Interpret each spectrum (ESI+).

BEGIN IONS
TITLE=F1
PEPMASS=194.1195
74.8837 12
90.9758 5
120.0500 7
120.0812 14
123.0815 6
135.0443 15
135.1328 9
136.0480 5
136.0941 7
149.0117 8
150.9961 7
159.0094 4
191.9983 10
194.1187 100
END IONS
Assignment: Tentative composition C11H16NO2+. This scan alone may not settle the call. RT = 9.1 min

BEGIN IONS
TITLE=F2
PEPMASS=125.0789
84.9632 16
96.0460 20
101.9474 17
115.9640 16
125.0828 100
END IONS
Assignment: Reads as inorganic or metal-containing ion. This scan alone may not settle the call. RT = 9.1 min

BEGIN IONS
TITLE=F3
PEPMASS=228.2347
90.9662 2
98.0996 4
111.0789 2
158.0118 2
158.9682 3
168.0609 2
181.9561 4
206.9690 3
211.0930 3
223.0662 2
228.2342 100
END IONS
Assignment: Tentative composition C14H30NO+. This scan alone may not settle the call. RT = 9.7 min

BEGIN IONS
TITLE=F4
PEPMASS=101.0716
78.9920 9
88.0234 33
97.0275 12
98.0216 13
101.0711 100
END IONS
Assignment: Tentative composition C4H9N2O+. RT = 8.8 min

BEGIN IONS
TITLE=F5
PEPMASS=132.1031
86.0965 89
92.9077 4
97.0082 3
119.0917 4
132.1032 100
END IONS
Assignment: Ion C6H14NO2+, likely [M+H]+ of C6H13NO2; structure open. This scan alone may not settle the call. RT = 9.3 min.
Possible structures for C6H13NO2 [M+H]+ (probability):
  Leucine, CC(C)CC(N)C(=O)O: 0.39
  Isoleucine, CCC(C)C(N)C(=O)O: 0.06
  none of these: 0.55
Peak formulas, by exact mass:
  132.1032 C6H14NO2+ (precursor)
  86.0965 C5H12N+ (CH2O2 lost)

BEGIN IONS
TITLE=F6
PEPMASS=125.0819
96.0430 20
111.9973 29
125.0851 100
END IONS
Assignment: Tentative composition C5H9N4+. This scan alone may not settle the call. RT = 9.6 min

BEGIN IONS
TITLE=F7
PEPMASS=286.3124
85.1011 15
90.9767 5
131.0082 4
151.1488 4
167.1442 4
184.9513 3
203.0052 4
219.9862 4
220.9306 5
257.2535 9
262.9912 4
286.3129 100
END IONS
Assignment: Tentative composition C18H40NO+. This scan alone may not settle the call. RT = 9.4 min

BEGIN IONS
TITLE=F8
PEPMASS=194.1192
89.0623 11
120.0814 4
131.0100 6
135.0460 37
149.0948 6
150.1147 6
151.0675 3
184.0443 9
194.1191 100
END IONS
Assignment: The ion is C11H16NO2+. This scan alone may not settle the call. RT = 9.6 min

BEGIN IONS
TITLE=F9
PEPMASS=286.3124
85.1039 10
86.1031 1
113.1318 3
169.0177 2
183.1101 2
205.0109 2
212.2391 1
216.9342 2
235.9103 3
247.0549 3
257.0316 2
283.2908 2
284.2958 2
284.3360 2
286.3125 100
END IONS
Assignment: Tentative composition C18H40NO+. This scan alone may not settle the call. RT = 10.0 min

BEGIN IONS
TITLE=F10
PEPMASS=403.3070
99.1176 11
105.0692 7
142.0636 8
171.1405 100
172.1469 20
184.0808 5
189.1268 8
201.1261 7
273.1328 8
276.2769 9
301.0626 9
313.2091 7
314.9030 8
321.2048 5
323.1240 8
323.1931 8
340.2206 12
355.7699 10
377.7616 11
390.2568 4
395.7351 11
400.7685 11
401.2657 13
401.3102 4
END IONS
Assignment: Tentative composition C22H43O6+. This scan alone may not settle the call. Some main peaks are unassigned, so the spectrum may be mixed. RT = 10.0 min

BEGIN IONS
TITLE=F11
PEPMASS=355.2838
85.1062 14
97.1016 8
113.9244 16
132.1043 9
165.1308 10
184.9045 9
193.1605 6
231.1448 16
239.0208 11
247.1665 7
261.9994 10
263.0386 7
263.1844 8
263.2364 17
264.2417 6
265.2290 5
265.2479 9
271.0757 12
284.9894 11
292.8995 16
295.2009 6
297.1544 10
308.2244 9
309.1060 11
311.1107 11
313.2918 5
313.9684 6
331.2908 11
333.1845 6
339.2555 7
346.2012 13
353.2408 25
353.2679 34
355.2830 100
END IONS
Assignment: The ion is C21H39O4+. This scan alone may not settle the call. Some main peaks are unassigned, so the spectrum may be mixed. RT = 9.2 min

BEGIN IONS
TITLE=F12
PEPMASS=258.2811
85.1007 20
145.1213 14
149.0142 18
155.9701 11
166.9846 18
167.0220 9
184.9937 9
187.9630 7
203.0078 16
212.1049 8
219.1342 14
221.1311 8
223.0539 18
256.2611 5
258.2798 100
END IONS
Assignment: Tentative composition C16H36NO+. This scan alone may not settle the call. RT = 9.5 min

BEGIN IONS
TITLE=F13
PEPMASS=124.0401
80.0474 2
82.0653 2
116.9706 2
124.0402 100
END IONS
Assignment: The ion is C6H6NO2+. This scan alone may not settle the call. RT = 9.9 min

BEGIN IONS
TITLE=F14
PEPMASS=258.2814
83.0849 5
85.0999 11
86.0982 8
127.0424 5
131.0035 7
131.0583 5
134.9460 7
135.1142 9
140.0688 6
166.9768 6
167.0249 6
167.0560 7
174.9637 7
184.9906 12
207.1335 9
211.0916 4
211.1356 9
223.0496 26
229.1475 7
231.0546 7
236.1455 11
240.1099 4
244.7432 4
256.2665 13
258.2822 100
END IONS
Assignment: Unassigned. RT = 9.1 min

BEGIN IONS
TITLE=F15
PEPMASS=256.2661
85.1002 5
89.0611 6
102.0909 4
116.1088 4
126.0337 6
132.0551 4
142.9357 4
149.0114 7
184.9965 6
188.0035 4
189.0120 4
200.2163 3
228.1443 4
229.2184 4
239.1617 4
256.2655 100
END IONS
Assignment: Tentative composition C16H34NO+. This scan alone may not settle the call. RT = 9.4 min

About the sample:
Acquired on: maXis
Run type: blank
Method: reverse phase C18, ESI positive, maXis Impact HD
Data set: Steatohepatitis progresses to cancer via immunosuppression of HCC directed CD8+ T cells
